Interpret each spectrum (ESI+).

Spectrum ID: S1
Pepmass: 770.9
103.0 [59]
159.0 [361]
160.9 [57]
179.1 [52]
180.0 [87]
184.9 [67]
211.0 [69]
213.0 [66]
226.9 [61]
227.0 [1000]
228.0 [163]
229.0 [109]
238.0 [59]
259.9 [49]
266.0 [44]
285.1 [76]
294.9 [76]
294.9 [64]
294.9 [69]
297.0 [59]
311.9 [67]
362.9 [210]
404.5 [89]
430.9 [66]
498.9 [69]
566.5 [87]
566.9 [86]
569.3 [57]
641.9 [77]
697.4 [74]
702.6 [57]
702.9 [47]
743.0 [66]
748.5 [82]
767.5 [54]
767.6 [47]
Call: Likely salt cluster ion: C11H7O18F6Na10+. A better scan would help confirm this. (p = 0.88). tR 13.3 min.

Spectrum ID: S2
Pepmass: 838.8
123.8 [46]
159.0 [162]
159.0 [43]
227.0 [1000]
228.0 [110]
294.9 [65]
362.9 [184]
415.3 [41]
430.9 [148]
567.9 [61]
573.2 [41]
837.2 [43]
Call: Likely salt cluster ion: C12H8O20F6Na11+. (p = 0.89). tR 13.4 min.

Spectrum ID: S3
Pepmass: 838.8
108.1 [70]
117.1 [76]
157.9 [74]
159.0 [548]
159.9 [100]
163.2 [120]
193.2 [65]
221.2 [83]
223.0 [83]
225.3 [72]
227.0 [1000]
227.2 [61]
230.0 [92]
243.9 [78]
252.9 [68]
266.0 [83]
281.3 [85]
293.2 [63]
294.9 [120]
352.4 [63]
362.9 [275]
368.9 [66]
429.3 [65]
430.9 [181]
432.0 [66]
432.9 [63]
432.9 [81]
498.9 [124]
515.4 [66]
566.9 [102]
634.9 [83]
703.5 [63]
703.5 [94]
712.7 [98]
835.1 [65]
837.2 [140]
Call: Likely salt cluster ion: C12H8O20F6Na11+. A better scan would help confirm this. (p = 0.88). tR 13.4 min.

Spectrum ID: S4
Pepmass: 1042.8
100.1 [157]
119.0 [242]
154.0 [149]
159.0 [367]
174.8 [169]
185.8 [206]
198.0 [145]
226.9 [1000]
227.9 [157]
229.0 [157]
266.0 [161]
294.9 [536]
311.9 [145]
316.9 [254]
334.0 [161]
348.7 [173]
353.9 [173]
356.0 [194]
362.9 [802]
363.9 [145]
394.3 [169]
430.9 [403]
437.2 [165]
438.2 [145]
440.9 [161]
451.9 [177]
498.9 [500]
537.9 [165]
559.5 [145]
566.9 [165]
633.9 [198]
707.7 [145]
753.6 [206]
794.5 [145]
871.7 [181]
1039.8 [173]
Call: Likely salt cluster ion: C12H19O31P2Na14+. A better scan would help confirm this. (p = 0.90). tR 13.4 min.

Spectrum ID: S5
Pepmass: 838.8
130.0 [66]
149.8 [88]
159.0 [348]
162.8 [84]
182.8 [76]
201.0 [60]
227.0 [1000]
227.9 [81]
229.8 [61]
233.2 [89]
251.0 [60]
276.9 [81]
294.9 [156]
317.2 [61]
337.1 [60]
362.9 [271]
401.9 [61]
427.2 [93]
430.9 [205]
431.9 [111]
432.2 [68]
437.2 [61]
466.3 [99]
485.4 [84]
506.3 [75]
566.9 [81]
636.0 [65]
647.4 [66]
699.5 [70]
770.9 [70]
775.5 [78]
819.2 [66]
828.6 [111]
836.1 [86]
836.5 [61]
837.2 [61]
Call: Likely salt cluster ion: C12H8O20F6Na11+. A better scan would help confirm this. (p = 0.88). tR 13.4 min.

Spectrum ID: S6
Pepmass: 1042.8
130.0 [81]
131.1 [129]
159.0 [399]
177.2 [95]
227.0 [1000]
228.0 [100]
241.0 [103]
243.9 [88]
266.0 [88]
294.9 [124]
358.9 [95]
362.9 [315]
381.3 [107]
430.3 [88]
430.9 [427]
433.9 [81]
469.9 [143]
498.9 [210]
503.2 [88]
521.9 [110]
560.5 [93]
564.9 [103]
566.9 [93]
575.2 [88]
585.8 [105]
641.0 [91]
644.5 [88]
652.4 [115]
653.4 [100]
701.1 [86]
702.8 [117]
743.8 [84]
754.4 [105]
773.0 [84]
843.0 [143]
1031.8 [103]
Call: Likely salt cluster ion: C12H19O31P2Na14+. A better scan would help confirm this. (p = 0.90). tR 13.4 min.

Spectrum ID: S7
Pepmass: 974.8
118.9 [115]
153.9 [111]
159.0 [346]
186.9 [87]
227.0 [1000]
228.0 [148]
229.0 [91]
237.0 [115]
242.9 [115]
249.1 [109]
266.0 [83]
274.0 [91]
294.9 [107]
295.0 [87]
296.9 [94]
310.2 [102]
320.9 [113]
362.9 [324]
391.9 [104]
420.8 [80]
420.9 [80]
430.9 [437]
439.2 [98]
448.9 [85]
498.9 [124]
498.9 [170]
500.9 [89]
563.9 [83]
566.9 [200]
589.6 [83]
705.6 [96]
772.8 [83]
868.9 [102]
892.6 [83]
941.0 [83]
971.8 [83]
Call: Best ion formula, uncertain: C63H108NO6+. tR 13.4 min.

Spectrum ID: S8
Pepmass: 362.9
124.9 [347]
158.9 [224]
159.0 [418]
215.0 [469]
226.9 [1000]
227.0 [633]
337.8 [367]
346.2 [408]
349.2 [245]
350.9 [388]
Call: Likely inorganic or metal-containing ion. (p = 0.65). tR 13.4 min.

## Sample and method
Instrument: impact
Run type: blank
Title: Psychotria Plant Extracts
Keywords: Psychotria, Plant
MassIVE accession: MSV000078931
